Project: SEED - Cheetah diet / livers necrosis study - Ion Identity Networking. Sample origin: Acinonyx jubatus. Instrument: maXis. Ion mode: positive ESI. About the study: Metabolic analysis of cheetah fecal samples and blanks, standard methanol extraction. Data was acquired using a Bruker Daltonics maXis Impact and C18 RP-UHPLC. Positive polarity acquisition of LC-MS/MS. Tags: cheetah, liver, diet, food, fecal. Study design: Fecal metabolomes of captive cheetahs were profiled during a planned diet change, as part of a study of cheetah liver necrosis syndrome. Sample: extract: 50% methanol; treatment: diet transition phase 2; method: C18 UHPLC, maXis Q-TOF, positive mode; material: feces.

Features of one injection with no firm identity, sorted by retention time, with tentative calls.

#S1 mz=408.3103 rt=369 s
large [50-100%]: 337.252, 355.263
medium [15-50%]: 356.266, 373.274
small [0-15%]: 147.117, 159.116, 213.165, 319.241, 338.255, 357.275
Tentatively 7alpha-hydroxy-3-oxo-5beta-cholan-24-oate, CC(CCC(=O)O)C1CCC2C3C(O)CC4CC(=O)CCC4(C)C3CCC12C or a related isomer (C24H38O4, [M+NH4]+). Class: Steroids and steroid derivatives. (p = 0.68).
Annotated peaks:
  373.274: C24H37O3+ (H2O + NH3 lost)
  355.263: C24H35O2+ (2 H2O + NH3 lost)
  337.252: C24H33O+ (H9NO3 lost)
  213.165: C16H21+
  159.116: C12H15+
  147.117: C11H15+
Ranked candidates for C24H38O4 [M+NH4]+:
  7alpha-hydroxy-3-oxo-5beta-cholan-24-oate, CC(CCC(=O)O)C1CCC2C3C(O)CC4CC(=O)CCC4(C)C3CCC12C, p=0.41
  12alpha-hydroxy-3-oxo-5beta-cholan-24-oate, CC(CCC(=O)O)C1CCC2C3CCC4CC(=O)CCC4(C)C3CC(O)C12C, p=0.24
  3beta-Hydroxy-11-oxo-5beta-cholan-24-oic Acid, CC(CCC(=O)O)C1CCC2C3CCC4CC(O)CCC4(C)C3C(=O)CC12C, p=0.06
  CC(CCC(=O)O)C1CCC2C3CC(=O)C4CC(O)CCC4(C)C3CCC12C, p=0.05
  not listed, p=0.24

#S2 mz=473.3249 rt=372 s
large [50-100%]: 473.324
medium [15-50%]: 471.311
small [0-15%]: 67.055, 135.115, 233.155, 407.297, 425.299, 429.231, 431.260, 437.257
Ion formula probably C27H46NaO5+. This scan alone may not settle the call.

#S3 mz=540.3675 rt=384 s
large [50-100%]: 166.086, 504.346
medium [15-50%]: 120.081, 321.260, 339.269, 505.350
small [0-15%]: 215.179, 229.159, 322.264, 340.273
[M+H]+ of C33H49NO5, probably Phe-DCA, CC(CCC(=O)NC(Cc1ccccc1)C(=O)O)C1CCC2C3CCC4CC(O)CCC4(C)C3CC(O)C12C. Class: Steroids and steroid derivatives. (p = 0.72).
Annotated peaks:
  504.346: C33H46NO3+ (2 H2O lost)
  339.269: C24H35O+
  229.159: C16H21O+
  215.179: C16H23+
  166.086: C9H12NO2+ (*NC(Cc1ccccc1)C(=O)O)
  120.081: C8H10N+ phenylalanine immonium
Ranked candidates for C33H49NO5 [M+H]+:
  Phe-DCA, CC(CCC(=O)NC(Cc1ccccc1)C(=O)O)C1CCC2C3CCC4CC(O)CCC4(C)C3CC(O)C12C, p=0.72
  Phenylalanine conjugated chenodeoxycholic acid, CC(CCC(=O)NC(Cc1ccccc1)C(=O)O)C1CCC2C3C(O)CC4CC(O)CCC4(C)C3CCC12C, p=0.04
  not listed, p=0.24

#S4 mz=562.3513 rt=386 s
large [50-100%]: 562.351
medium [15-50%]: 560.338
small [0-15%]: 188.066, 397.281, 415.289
Ion formula probably C33H49NNaO5+.

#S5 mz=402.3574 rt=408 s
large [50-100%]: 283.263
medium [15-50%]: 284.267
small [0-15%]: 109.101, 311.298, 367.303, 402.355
Tentatively 2-hexadecanoyloxyethyl-bis(2-hydroxyethyl)-methylazanium, CCCCCCCCCCCCCCCC(=O)OCC[N+](C)(CCO)CCO or a related isomer (C23H48NO4, [M]+). (p = 0.68).
Annotated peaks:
  402.355: C23H48NO4+ precursor
  283.263: C18H35O2+
  109.101: C8H13+
Ranked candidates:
  2-hexadecanoyloxyethyl-bis(2-hydroxyethyl)-methylazanium, CCCCCCCCCCCCCCCC(=O)OCC[N+](C)(CCO)CCO as [M]+, p=0.68
  2-[2-[2-(methylamino)ethoxy]ethoxy]ethyl hexadecanoate, CCCCCCCCCCCCCCCC(=O)OCCOCCOCCNC as [M+H]+, p=0.05
  not listed, p=0.27

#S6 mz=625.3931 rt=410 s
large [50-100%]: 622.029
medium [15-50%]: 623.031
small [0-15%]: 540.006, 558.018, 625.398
Ion formula probably C34H57O10+. The call may need more than this one scan. Much of the strong signal is not assigned to this ion.

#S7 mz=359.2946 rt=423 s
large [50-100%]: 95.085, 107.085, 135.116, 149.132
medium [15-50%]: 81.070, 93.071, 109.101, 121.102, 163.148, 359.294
[M+H-H2O]+ of C24H40O3; best candidate, uncertain: Lithocholic acid, CC(CCC(=O)O)C1CCC2C3CCC4CC(O)CCC4(C)C3CCC12C. Class: Steroids and steroid derivatives. (p = 0.59).
Annotated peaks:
  359.294: C24H39O2+ precursor
  163.148: C12H19+
  149.132: C11H17+
  135.116: C10H15+
  121.102: C9H13+
  109.101: C8H13+
  107.085: C8H11+
  95.085: C7H11+
  81.070: C6H9+
Ranked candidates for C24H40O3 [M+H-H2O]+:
  Lithocholic acid, CC(CCC(=O)O)C1CCC2C3CCC4CC(O)CCC4(C)C3CCC12C, p=0.59
  CC(CCC(=O)O)C1CCC2C3CCC4CCCC(O)C4(C)C3CCC12C, p=0.04
  7alpha-Hydroxy-5beta-cholan-24-oic Acid, CC(CCC(=O)O)C1CCC2C3C(O)CC4CCCCC4(C)C3CCC12C, p=0.03
  not listed, p=0.34

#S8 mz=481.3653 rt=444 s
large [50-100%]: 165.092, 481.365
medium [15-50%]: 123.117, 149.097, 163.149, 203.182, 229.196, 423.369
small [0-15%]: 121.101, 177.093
Ion C30H50NaO3+, likely [M+Na]+ of C30H50O3; structure open. This scan alone may not settle the call. (p = 0.81).
Annotated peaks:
  481.365: C30H50NaO3+ precursor
  229.196: C17H25+
  165.092: C10H13O2+
  163.149: C12H19+
  123.117: C9H15+
  121.101: C9H13+
